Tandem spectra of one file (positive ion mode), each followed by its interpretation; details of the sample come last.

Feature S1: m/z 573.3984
405.211   1.00 <C18H38NaO4S2+>
573.400   0.44 <C30H62NaO4S2+ (precursor)>
237.023   0.31
355.229   0.22 <C18H36NaO3S+>
406.215   0.21
404.204   0.16
407.209   0.10
240.152   0.08
356.233   0.05
187.040   0.04
236.016   0.04
Annotation: Ion formula probably C30H62NaO4S2+. Estimated probability 0.63. Retention 39.7 min.

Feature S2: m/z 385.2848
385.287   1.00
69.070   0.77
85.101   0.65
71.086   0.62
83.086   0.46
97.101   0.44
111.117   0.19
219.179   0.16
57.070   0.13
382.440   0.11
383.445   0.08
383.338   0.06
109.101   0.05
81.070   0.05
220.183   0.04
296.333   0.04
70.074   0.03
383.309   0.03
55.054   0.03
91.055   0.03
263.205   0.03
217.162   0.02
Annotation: Fragments with one fitting formula: 111.117 C8H15+, 109.101 C8H13+, 97.101 C7H13+, 85.101 C6H13+, 83.086 C6H11+, 81.070 C6H9+, 71.086 C5H11+, 69.070 C5H9+, 57.070 C4H9+. Retention 39.9 min.

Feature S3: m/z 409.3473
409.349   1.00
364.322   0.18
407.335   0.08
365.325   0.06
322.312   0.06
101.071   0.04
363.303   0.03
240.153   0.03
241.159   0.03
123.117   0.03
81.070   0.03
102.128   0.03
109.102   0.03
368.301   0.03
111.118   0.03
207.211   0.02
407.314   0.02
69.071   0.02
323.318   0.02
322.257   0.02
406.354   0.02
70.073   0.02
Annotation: Ion formula probably C24H50NaOS+. Another ion of the same compound would help confirm this. Retention 39.6 min.

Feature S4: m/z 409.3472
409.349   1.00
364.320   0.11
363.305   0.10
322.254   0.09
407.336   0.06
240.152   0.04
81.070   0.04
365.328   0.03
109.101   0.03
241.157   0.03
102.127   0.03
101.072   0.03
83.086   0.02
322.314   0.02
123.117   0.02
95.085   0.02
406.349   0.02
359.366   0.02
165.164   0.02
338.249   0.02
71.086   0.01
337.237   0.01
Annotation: Ion formula probably C24H50NaOS+. Another ion of the same compound would help confirm this. Retention 39.7 min.

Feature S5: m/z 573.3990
405.211   1.00 <C18H38NaO4S2+>
573.400   0.47 <C30H62NaO4S2+ (precursor)>
237.023   0.29
355.229   0.23 <C18H36NaO3S+>
406.215   0.21
404.204   0.15
407.209   0.10
240.153   0.07
236.015   0.05
187.041   0.04 <C6H12NaO3S+>
356.233   0.04
Annotation: Ion formula probably C30H62NaO4S2+. Estimated probability 0.63. Retention 39.8 min.

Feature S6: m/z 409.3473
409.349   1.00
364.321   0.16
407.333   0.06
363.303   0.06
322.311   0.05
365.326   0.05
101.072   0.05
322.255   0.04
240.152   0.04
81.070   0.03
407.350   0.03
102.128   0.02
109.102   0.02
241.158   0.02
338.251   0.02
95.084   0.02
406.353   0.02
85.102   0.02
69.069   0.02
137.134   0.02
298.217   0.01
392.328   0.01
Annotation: Ion formula probably C24H50NaOS+. Another ion of the same compound would help confirm this. Retention 39.7 min.

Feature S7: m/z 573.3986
405.211   1.00 <C18H38NaO4S2+>
573.400   0.43 <C30H62NaO4S2+ (precursor)>
237.023   0.31
355.229   0.23 <C18H36NaO3S+>
406.215   0.22
404.204   0.14
407.209   0.10
240.153   0.06
356.232   0.05
187.040   0.04
236.016   0.04
Annotation: Ion formula probably C30H62NaO4S2+. Estimated probability 0.63. Retention 39.8 min.

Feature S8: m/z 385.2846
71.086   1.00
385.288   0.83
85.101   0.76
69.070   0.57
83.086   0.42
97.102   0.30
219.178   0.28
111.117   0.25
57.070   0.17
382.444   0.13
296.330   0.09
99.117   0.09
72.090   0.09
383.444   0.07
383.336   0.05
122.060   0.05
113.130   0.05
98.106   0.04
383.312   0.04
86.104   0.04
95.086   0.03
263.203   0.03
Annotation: Formula candidates: C24H37N2O2+, score 0.63. The first would be C24H36N2O2 as [M+H]+. Assuming C24H37N2O2+: fragment formulas: 122.060 C7H8NO+, 111.117 C8H15+, 99.117 C7H15+, 97.102 C7H13+, 85.101 C6H13+, 83.086 C6H11+, 71.086 C5H11+, 69.070 C5H9+, 57.070 C4H9+. Retention 39.9 min.

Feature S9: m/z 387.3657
71.086   1.00 <C5H11+>
85.101   0.70 <C6H13+>
219.178   0.22 <C12H27OS+>
57.070   0.18 <C4H9+>
122.060   0.17
385.292   0.16
69.070   0.12 <C5H9+>
97.102   0.09 <C7H13+>
83.086   0.06 <C6H11+>
86.105   0.05
111.117   0.05 <C8H15+>
72.089   0.05
113.133   0.04
387.366   0.04 <C24H51OS+ (precursor)>
99.117   0.03
Annotation: Likely formula C24H50OS ([M+H]+, ion C24H51OS+). Estimated probability 0.83. Retention 39.7 min.
Structure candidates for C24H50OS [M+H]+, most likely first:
  1-dodecylsulfinyldodecane, CCCCCCCCCCCCS(=O)CCCCCCCCCCCC, p=0.30
  5-dodecan-5-ylsulfinyldodecane, CCCCCCCC(CCCC)S(=O)C(CCCC)CCCCCCC, p=0.06
  something else, p=0.64

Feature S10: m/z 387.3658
71.086   1.00 <C5H11+>
85.101   0.76 <C6H13+>
219.179   0.24 <C12H27OS+>
57.070   0.19 <C4H9+>
385.290   0.17
69.070   0.13 <C5H9+>
97.102   0.09 <C7H13+>
122.059   0.09
72.089   0.08
83.086   0.06 <C6H11+>
86.105   0.06
99.117   0.05 <C7H15+>
220.183   0.04
296.333   0.04
113.133   0.04
Annotation: Likely formula C24H50OS ([M+H]+, ion C24H51OS+). Estimated probability 0.83. Retention 39.7 min.
Structure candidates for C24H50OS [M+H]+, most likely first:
  1-dodecylsulfinyldodecane, CCCCCCCCCCCCS(=O)CCCCCCCCCCCC, p=0.30
  5-dodecan-5-ylsulfinyldodecane, CCCCCCCC(CCCC)S(=O)C(CCCC)CCCCCCC, p=0.06
  something else, p=0.64

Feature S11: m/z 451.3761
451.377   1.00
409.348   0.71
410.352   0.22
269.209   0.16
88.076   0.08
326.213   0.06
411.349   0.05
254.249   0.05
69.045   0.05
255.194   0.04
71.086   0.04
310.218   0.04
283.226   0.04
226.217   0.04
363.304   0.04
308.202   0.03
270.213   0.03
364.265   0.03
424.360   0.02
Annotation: Fragments with one fitting formula: 88.076 C4H10NO+, 71.086 C5H11+, 69.045 C3H5N2+. Retention 39.8 min.

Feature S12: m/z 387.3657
71.086   1.00 <C5H11+>
85.101   0.65 <C6H13+>
219.179   0.23 <C12H27OS+>
122.061   0.18
57.070   0.14 <C4H9+>
385.293   0.12
69.070   0.09 <C5H9+>
86.105   0.07
97.101   0.06 <C7H13+>
83.086   0.05 <C6H11+>
111.117   0.05 <C8H15+>
387.367   0.05 <C24H51OS+ (precursor)>
220.181   0.05
Annotation: Likely formula C24H50OS ([M+H]+, ion C24H51OS+). Estimated probability 0.83. Retention 39.7 min.
Structure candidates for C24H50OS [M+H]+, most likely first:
  1-dodecylsulfinyldodecane, CCCCCCCCCCCCS(=O)CCCCCCCCCCCC, p=0.30
  5-dodecan-5-ylsulfinyldodecane, CCCCCCCC(CCCC)S(=O)C(CCCC)CCCCCCC, p=0.06
  something else, p=0.64

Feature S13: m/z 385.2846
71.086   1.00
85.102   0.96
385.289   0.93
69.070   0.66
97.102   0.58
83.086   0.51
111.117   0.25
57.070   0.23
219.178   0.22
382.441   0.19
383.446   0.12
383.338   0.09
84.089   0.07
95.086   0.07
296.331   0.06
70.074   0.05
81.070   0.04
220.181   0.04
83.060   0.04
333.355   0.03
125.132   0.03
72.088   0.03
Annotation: Fragments with one fitting formula: 111.117 C8H15+, 97.102 C7H13+, 95.086 C7H11+, 85.102 C6H13+, 83.086 C6H11+, 71.086 C5H11+, 69.070 C5H9+, 57.070 C4H9+. Formula candidates: C24H37N2O2+, score 0.48. Retention 39.9 min.

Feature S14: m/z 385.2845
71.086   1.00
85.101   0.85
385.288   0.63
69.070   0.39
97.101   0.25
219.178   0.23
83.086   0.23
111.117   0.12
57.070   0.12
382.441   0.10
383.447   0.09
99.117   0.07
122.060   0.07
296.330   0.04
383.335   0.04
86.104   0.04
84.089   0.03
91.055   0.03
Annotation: Formula candidates: C24H37N2O2+, score 0.59. The first would be C24H36N2O2 as [M+H]+. Assuming C24H37N2O2+: peaks explained: 122.060 C7H8NO+, 111.117 C8H15+, 99.117 C7H15+, 97.101 C7H13+, 85.101 C6H13+, 83.086 C6H11+, 71.086 C5H11+, 69.070 C5H9+, 57.070 C4H9+. Retention 39.8 min.

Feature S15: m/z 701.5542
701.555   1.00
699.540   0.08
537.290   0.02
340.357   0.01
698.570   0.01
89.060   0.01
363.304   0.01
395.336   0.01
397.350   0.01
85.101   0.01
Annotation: Fragments with one fitting formula: 89.060 C4H9O2+, 85.101 C6H13+. Retention 39.8 min.

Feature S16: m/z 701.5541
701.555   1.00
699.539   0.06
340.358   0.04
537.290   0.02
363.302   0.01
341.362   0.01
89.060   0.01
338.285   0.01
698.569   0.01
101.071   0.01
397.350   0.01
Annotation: Fragments with one fitting formula: 101.071 C4H9N2O+, 89.060 C4H9O2+. Retention 39.9 min.

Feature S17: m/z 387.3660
71.086   1.00 <C5H11+>
85.101   0.59 <C6H13+>
219.178   0.25 <C12H27OS+>
122.061   0.19
57.070   0.17 <C4H9+>
385.293   0.13
69.070   0.12 <C5H9+>
97.102   0.09 <C7H13+>
99.117   0.07 <C7H15+>
83.086   0.06 <C6H11+>
220.181   0.05
387.371   0.05 <C24H51OS+ (precursor)>
72.089   0.04
86.105   0.03
385.353   0.03
111.118   0.03
Annotation: Likely formula C24H50OS ([M+H]+, ion C24H51OS+). Estimated probability 0.83. Retention 39.7 min.
Structure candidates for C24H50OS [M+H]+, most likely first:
  1-dodecylsulfinyldodecane, CCCCCCCCCCCCS(=O)CCCCCCCCCCCC, p=0.30
  5-dodecan-5-ylsulfinyldodecane, CCCCCCCC(CCCC)S(=O)C(CCCC)CCCCCCC, p=0.06
  something else, p=0.64

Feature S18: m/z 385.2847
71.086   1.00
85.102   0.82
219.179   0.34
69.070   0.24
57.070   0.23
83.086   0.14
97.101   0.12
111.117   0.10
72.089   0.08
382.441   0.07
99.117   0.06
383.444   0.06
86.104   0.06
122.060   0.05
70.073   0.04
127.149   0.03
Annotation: Fragments with one fitting formula: 111.117 C8H15+, 99.117 C7H15+, 97.101 C7H13+, 85.102 C6H13+, 83.086 C6H11+, 71.086 C5H11+, 69.070 C5H9+, 57.070 C4H9+. Retention 39.8 min.

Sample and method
Mass spectrometer: maXis
Preparation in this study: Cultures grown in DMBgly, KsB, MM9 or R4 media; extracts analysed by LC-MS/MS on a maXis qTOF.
Medium: R4
Run type: medium control
Project: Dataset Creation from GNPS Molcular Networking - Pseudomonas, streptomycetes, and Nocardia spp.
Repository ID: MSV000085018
